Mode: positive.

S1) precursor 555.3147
233.1687	100
245.1173	70	C15H17O3+
120.0824	64
261.1638	60	C20H21+
295.1703	34	C20H23O2+
86.0978	25	C5H12N+
234.1715	16
182.0839	13
262.1663	10
199.1833	9
246.1211	8
522.3269	7
121.0853	7
550.3205	6
227.1782	6	C17H23+
374.2489	6	C26H32NO+
296.1737	6
259.1588	5
217.1371	5
551.3287	5
70.0673	5
136.0765	4
287.1555	4
451.2523	4
423.2566	4
533.2961	4
434.2274	3
505.2984	3
Assignment: C30H43N4O6+; most likely C30H42N4O6 as [M+H]+. No structure assigned. Class: Polypeptides. Estimated probability 0.96. It comes off at 265 s.
Ranked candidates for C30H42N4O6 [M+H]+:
  CC(C)CC(NC(=O)C(N)Cc1ccccc1)C(=O)NC(CC(C)C)C(=O)NC(Cc1ccc(O)cc1)C(=O)O (in silico), p=0.07
  CCC(C)C(NC(=O)C(N)Cc1ccccc1)C(=O)NC(CC(C)C)C(=O)NC(Cc1ccc(O)cc1)C(=O)O (in silico), p=0.04
  none of these, p=0.89

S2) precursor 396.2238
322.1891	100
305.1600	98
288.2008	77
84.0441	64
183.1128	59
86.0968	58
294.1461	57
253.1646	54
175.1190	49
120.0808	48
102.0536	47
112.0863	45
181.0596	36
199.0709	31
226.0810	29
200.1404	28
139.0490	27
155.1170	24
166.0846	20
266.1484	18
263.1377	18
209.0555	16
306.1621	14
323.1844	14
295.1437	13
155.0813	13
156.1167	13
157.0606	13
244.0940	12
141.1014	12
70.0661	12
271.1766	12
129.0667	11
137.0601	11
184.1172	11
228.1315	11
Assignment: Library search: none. Formula: undetermined. Neutral losses: C3H9NO2 to 305.1600. Fragments with one fitting formula: 120.0808 C8H10N+, 102.0536 C4H8NO2+, 86.0968 C5H12N+, 70.0661 C4H8N+. It comes off at 244 s.

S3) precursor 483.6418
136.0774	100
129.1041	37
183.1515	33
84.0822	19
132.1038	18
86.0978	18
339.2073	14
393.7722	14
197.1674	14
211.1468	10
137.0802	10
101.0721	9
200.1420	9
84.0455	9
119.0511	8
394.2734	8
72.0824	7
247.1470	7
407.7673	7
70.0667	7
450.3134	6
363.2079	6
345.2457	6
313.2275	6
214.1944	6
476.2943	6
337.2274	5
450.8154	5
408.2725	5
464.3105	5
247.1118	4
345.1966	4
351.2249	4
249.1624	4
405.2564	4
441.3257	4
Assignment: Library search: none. Formula: undetermined. Fragments with one fitting formula: 101.0721 C4H9N2O+, 86.0978 C5H12N+, 84.0455 C4H6NO+. It comes off at 268 s.

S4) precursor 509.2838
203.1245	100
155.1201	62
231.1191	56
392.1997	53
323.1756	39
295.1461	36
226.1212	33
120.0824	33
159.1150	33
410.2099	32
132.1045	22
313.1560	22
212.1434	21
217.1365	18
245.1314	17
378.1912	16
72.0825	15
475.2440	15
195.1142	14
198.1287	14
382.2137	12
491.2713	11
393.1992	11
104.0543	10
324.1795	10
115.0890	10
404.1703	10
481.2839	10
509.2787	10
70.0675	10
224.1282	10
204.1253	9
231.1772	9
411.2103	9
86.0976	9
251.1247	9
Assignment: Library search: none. Formula: undetermined. Neutral losses: H2O to 491.2713. Fragments with one fitting formula: 86.0976 C5H12N+. It comes off at 265 s.

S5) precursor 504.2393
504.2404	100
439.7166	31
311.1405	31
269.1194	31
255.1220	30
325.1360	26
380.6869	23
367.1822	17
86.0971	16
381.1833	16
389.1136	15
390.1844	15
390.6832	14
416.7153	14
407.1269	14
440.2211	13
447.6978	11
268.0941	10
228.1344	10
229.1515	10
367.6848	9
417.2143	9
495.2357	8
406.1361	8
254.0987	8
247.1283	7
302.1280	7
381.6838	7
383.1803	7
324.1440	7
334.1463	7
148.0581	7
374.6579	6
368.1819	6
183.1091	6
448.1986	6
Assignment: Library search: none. Formula: undetermined. Neutral losses: CH2O2 + H2O to 440.2211. Fragments with one fitting formula: 86.0971 C5H12N+. It comes off at 238 s.

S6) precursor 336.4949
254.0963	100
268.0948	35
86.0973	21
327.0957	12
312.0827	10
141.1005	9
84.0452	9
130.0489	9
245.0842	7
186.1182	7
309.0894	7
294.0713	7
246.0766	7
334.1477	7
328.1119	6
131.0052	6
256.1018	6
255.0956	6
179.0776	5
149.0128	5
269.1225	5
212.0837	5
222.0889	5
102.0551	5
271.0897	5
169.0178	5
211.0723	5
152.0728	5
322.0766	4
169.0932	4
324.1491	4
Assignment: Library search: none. Formula: undetermined. Fragments with one fitting formula: 86.0973 C5H12N+, 84.0452 C4H6NO+. It comes off at 237 s.

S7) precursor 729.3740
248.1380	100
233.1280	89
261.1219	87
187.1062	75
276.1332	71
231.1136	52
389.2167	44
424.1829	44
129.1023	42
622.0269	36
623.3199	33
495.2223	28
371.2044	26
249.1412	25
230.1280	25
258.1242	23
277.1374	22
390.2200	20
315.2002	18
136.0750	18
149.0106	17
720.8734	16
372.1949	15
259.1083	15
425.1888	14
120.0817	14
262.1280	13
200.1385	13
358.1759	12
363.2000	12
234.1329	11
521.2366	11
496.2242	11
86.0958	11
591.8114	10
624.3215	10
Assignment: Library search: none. Formula: undetermined. Fragments with one fitting formula: 120.0817 C8H10N+, 86.0958 C5H12N+. It comes off at 250 s.

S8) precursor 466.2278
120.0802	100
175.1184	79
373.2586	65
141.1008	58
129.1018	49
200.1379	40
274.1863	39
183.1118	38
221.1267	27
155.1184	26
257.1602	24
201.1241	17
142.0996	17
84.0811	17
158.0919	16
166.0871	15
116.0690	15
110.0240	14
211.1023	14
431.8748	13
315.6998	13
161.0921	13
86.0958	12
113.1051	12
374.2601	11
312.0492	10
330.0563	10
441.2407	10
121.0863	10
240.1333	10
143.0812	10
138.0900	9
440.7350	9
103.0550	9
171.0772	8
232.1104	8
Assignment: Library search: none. Formula: undetermined. Fragments with one fitting formula: 110.0240 C5H4NO2+, 103.0550 C8H7+, 86.0958 C5H12N+, 84.0811 C5H10N+. It comes off at 237 s.

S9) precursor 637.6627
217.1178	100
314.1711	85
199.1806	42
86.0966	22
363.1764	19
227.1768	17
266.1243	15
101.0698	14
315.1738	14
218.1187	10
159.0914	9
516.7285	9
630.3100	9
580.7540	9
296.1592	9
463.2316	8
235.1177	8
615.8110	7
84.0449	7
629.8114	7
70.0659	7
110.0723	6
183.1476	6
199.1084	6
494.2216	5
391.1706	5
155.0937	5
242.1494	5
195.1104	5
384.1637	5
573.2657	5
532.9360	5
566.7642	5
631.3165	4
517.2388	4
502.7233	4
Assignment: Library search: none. Formula: undetermined. Fragments with one fitting formula: 101.0698 C4H9N2O+, 86.0966 C5H12N+, 84.0449 C4H6NO+, 70.0659 C4H8N+. It comes off at 243 s.

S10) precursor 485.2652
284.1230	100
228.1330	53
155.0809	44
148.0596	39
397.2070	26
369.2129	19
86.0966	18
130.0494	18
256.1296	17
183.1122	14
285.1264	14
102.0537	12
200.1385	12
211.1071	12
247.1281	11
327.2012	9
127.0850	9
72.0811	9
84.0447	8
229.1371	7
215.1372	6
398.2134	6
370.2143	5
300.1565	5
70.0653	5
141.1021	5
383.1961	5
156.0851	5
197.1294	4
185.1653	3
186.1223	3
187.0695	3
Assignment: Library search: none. Formula: undetermined. Fragments with one fitting formula: 102.0537 C4H8NO2+, 86.0966 C5H12N+, 84.0447 C4H6NO+, 72.0811 C4H10N+. It comes off at 239 s.

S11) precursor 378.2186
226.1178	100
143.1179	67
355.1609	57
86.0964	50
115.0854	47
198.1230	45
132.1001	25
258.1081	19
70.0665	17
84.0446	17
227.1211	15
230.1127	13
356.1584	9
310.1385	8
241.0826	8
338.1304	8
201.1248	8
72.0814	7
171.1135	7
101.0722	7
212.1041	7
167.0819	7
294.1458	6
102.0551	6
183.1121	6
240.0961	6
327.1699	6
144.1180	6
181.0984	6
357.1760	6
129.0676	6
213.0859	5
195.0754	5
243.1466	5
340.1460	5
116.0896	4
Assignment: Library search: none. Formula: undetermined. Fragments with one fitting formula: 115.0854 C5H11N2O+, 102.0551 C4H8NO2+, 101.0722 C4H9N2O+, 86.0964 C5H12N+, 84.0446 C4H6NO+, 72.0814 C4H10N+, 70.0665 C4H8N+. It comes off at 240 s.

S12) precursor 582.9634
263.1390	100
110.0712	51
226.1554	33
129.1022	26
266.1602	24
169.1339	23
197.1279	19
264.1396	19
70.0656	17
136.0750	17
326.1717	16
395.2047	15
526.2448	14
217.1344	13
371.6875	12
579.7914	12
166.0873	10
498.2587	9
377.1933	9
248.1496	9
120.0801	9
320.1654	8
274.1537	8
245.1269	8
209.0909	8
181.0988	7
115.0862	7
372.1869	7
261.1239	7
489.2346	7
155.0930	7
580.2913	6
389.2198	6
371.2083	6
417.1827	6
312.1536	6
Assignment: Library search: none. Formula: undetermined. Fragments with one fitting formula: 115.0862 C5H11N2O+, 70.0656 C4H8N+. It comes off at 255 s.

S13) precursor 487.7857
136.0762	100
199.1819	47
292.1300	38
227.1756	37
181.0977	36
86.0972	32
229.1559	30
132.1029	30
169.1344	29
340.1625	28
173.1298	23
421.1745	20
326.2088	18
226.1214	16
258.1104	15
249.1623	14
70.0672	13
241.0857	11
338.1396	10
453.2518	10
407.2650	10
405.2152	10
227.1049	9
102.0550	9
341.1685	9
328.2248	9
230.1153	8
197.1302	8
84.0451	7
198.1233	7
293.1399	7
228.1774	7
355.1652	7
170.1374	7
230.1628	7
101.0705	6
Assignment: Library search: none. Formula: undetermined. Fragments with one fitting formula: 132.1029 C6H14NO2+, 102.0550 C4H8NO2+, 101.0705 C4H9N2O+, 86.0972 C5H12N+, 84.0451 C4H6NO+. It comes off at 260 s.

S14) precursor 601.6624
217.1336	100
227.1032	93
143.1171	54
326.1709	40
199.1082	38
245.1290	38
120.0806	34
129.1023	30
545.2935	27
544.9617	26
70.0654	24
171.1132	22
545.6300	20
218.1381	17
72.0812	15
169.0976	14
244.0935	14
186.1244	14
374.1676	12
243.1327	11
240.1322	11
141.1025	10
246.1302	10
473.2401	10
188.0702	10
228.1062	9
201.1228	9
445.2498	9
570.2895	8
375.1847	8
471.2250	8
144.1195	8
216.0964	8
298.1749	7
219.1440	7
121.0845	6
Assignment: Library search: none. Formula: undetermined. Fragments with one fitting formula: 120.0806 C8H10N+, 72.0812 C4H10N+, 70.0654 C4H8N+. It comes off at 257 s.

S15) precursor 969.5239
643.3285	100
969.5240	69	C43H73N10O15+ (precursor)
397.2077	34
644.3323	33
723.4036	26
284.1228	25
496.2761	23
228.1337	15	C10H18N3O3+
610.3192	14
822.4695	14
742.3976	9
369.2128	9
724.4054	9
327.2025	9
645.3353	8
398.2109	7
497.2790	6
823.4756	6
611.3196	4
625.3199	4
468.2794	4
743.3996	4
593.2947	3
285.1249	3
706.3770	3
624.3353	3
Assignment: [M+H]+ of C43H72N10O15; a weak lead is CCC(C)C(NC(=O)C(CCC(=O)O)NC(=O)CNC(=O)C1CCCN1C(=O)C(NC(=O)C(CC(N)=O)NC(=O)C(N)CC(C)C)C(C)C)C(=O)NC(C(=O)NC(CCC(=O)O)C(=O)O)C(C)C or something close to it. Estimated probability 0.51. It comes off at 238 s.

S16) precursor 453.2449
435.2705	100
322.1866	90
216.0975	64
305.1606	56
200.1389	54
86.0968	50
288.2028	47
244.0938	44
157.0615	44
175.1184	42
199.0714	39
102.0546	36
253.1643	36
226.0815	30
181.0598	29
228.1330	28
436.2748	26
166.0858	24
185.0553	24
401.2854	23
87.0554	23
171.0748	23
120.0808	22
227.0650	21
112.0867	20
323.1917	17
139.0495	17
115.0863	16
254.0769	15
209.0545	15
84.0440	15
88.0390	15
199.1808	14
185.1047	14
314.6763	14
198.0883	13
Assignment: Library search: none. Formula: undetermined. Fragments with one fitting formula: 120.0808 C8H10N+, 115.0863 C5H11N2O+, 102.0546 C4H8NO2+, 88.0390 C3H6NO2+, 87.0554 C3H7N2O+, 86.0968 C5H12N+. It comes off at 242 s.

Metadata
Source given for the study: food metagenome
Acquired on: maXis
Preparation in this study: Standard global foodomics ethanol extraction; C18 reversed-phase UHPLC; Bruker maXis Impact QTOF, positive polarity LC-MS/MS.
Extract: ethanol extraction
Method: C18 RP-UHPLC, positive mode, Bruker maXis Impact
Beverage category: milk_cow
Material: kefir, home fermented
Data set: GFOP beverage
Accession: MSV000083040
